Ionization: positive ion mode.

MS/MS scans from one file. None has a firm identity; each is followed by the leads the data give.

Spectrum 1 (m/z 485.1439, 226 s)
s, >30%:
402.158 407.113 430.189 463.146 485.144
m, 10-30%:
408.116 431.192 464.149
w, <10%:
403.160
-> The ion is C25H25O10+. This scan alone may not settle the call. Some main peaks are unassigned, so the spectrum may be mixed.

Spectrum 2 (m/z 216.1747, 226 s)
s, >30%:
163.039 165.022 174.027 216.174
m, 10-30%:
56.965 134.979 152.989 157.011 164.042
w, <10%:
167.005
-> Best ion formula, uncertain: C15H22N+. Some main peaks are unassigned, so the spectrum may be mixed.

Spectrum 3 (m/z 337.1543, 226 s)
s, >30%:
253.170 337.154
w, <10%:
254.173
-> Likely formula C20H20N2O3 ([M+H]+, ion C20H21N2O3+). This scan alone may not settle the call. Confidence 0.90.
Annotated peaks: 253.170 C17H21N2+ | 337.154 precursor

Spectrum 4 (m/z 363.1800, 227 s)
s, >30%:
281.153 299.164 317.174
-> The ion is C20H27O6+. Confidence 1.00.
Annotated peaks: 281.153 C19H21O2+ | 299.164 C19H23O3+ | 317.174 C19H25O4+

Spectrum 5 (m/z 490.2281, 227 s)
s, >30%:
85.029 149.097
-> Best ion formula, uncertain: C22H36NO11+. Confidence 0.81.
Annotated peaks: 85.029 C4H5O2+ | 149.097 C10H13O+

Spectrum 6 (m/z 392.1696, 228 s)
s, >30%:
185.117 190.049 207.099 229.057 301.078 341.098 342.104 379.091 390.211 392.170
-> Best ion formula, uncertain: C20H26NO7+. This scan alone may not settle the call. Some main peaks are unassigned, so the spectrum may be mixed.

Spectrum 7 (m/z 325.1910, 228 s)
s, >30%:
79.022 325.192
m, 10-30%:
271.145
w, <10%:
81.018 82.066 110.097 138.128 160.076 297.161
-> The ion is C20H25N2O2+. This scan alone may not settle the call.

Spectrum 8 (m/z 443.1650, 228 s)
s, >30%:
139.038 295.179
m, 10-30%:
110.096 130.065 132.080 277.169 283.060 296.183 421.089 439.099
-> Small ions: 139.038 C7H7O3+, 132.080 C9H10N+, 130.065 C9H8N+, 110.096 C7H12N+. Formula: undetermined. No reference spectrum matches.

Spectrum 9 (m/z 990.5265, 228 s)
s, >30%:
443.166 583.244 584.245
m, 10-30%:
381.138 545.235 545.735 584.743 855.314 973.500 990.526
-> Likely formula C48H76O20 ([M+NH4]+, ion C48H80NO20+). This scan alone may not settle the call. Confidence 0.76.
Annotated peaks: 381.138 C15H25O11+ | 443.166 C31H23O3+ | 583.244 C21H43O18+ | 584.245 C28H40O13+• | 973.500 C48H77O20+ | 990.526 precursor
Candidates for C48H76O20 [M+NH4]+, with the chance of each: 0.10 CC1CCC2(C(=O)OC3OC(CO)C(O)C(O)C3O)CCC3(C(=O)O)C(=CCC4C5(C)CCC(OC6OC(CO)C(O)C(O)C6OC6OC(CO)C(O)C(O)C6O)C(C)(C)C5CCC43C)C2C1C | 0.06 CC1(C)CCC2(C(=O)OC3OC(CO)C(O)C(O)C3O)CCC3(C)C(=CCC4C5(C)CC(O)C(OC6OC(CO)C(O)C(O)C6OC6OC(CO)C(O)C(O)C6O)C(C)(C=O)C5CCC43C)C2C1 | 0.84 something else

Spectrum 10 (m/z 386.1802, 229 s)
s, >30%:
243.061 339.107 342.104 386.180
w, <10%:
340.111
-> Best ion formula, uncertain: C18H28NO8+. This scan alone may not settle the call. Some main peaks are unassigned, so the spectrum may be mixed.

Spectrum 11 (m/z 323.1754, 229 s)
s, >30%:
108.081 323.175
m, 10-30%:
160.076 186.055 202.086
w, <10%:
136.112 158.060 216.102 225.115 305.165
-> [M+H]+ of C20H22N2O2; probably Quinidinone, C=CC1CN2CCC1CC2C(=O)c1ccnc2ccc(OC)cc12 or a near isomer. Confidence 0.71.
Annotated peaks: 108.081 C7H10N+ | 136.112 C9H14N+ | 158.060 C10H8NO+ | 160.076 C10H10NO+ | 186.055 C11H8NO2+ | 202.086 C12H12NO2+ | 216.102 C13H14NO2+ | 225.115 C15H15NO+• | 305.165 C20H21N2O+ | 323.175 precursor
Candidates for C20H22N2O2 [M+H]+, with the chance of each: 0.46 Quinidinone, C=CC1CN2CCC1CC2C(=O)c1ccnc2ccc(OC)cc12 | 0.09 Mitoridine, CC=C1CN2C3CC45C(=O)C3C1CC2C4N(C)c1c(O)cccc15 | 0.03 C=CC1CC2CCN1C(C(=O)c1ccnc3ccc(OC)cc13)C2 | 0.42 something else

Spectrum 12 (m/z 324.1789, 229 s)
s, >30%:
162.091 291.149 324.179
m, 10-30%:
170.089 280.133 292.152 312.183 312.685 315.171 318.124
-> Tentatively Quinidinone, C=CC1CN2CCC1CC2C(=O)c1ccnc2ccc(OC)cc12 or a related isomer (C20H22N2O2, [M+H]+). The selected precursor is its M+1 isotope peak. Confidence 0.63.

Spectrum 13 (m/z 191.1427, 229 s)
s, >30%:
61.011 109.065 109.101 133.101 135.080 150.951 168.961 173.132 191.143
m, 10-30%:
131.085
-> Best ion formula, uncertain: C13H19O+. Confidence 0.70.
Annotated peaks: 109.065 C7H9O+ | 109.101 C8H13+ | 131.085 C10H11+ | 133.101 C10H13+ | 135.080 C9H11O+ | 173.132 C13H17+ | 191.143 precursor

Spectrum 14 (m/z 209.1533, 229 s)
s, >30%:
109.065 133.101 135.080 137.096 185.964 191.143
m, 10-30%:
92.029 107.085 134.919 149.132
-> Likely formula C13H20O2 ([M+H]+, ion C13H21O2+). Confidence 0.82.
Annotated peaks: 107.085 C8H11+ | 109.065 C7H9O+ | 133.101 C10H13+ | 135.080 C9H11O+ | 137.096 C9H13O+ | 149.132 C11H17+ | 191.143 C13H19O+

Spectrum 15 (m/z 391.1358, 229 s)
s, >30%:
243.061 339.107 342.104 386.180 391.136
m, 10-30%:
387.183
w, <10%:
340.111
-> Best ion formula, uncertain: C18H24NaO8+. This scan alone may not settle the call.

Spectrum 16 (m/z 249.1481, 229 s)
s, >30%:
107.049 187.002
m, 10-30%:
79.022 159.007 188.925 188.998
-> Best ion formula, uncertain: C15H21O3+. Some main peaks are unassigned, so the spectrum may be mixed.

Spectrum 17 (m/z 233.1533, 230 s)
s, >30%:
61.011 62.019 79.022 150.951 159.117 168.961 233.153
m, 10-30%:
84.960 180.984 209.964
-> Best ion formula, uncertain: C15H21O2+. Some main peaks are unassigned, so the spectrum may be mixed.

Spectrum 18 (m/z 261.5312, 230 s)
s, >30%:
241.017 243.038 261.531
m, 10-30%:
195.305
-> Likely inorganic or metal-containing ion. This scan alone may not settle the call. Confidence 0.78.

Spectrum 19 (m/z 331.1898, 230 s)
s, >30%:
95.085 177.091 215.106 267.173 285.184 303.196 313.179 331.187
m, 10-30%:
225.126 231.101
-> Neutral losses: H2O to 313.179, CO to 303.196, CH2O2 to 285.184, CH2O2 + H2O to 267.173. Small ions: 95.085 C7H11+. Formula: undetermined. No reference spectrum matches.

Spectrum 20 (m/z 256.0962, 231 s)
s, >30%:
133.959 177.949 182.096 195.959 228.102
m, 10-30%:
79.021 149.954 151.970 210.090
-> Neutral losses: CO to 228.102, CH2O2 to 210.090, C2H2O3 to 182.096. Formula: undetermined. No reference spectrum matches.

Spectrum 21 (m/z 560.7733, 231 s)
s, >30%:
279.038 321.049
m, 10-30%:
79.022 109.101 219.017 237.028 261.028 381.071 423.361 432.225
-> Small ions: 109.101 C8H13+. Formula: undetermined. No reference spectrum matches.

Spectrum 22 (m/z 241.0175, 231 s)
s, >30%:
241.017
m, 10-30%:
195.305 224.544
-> Likely inorganic or metal-containing ion. This scan alone may not settle the call. Confidence 0.78.

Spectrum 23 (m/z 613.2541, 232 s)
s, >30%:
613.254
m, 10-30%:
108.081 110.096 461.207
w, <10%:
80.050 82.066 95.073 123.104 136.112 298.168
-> Small ions: 136.112 C9H14N+, 110.096 C7H12N+, 108.081 C7H10N+, 82.066 C5H8N+. Candidate ion formulas, none certain: C35H37N2O8+ (94% of fragment height). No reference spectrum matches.

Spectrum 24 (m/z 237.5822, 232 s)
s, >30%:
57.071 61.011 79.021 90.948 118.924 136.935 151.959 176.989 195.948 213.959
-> Likely inorganic or metal-containing ion. Confidence 0.65.

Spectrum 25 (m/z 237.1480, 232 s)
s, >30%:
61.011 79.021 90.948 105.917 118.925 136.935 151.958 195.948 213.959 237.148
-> Likely formula C14H20O3 ([M+H]+, ion C14H21O3+). Some main peaks are unassigned, so the spectrum may be mixed.

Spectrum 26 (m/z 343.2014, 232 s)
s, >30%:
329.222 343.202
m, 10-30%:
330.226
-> The ion is C20H27N2O3+. This scan alone may not settle the call. Some main peaks are unassigned, so the spectrum may be mixed.

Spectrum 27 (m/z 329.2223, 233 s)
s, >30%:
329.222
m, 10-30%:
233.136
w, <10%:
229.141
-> The ion is C20H29N2O2+. This scan alone may not settle the call.

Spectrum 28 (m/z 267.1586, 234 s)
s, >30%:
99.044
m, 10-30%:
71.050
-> The ion is C15H23O4+. Confidence 0.97.
Annotated peaks: 71.050 C4H7O+ | 99.044 C5H7O2+

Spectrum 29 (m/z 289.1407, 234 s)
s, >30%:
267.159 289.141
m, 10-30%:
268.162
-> The ion is C15H22NaO4+. This ion alone may not settle the call. Some main peaks are unassigned, so the spectrum may be mixed.

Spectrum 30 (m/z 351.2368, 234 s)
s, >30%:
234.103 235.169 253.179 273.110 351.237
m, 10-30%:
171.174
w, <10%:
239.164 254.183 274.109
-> Best ion formula, uncertain: C17H35O7+. This ion alone may not settle the call. Some main peaks are unassigned, so the spectrum may be mixed.

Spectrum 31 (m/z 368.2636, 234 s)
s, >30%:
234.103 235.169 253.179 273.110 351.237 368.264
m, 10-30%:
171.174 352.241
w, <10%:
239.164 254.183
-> The ion is C17H38NO7+. This scan alone may not settle the call.

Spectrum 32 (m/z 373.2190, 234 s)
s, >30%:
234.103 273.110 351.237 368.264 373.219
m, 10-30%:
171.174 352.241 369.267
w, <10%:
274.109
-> The ion is C17H34NaO7+. This ion alone may not settle the call. Some main peaks are unassigned, so the spectrum may be mixed.

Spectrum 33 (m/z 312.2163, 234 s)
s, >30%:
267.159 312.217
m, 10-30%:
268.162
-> Best ion formula, uncertain: C17H30NO4+. This scan alone may not settle the call. Confidence 0.73.
Annotated peaks: 267.159 C15H23O4+ | 312.217 precursor

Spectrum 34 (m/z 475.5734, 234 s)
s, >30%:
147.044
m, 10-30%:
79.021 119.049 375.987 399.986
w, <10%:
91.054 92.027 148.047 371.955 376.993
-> Small ions: 119.049 C8H7O+, 91.054 C7H7+. Formula: undetermined. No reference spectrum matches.
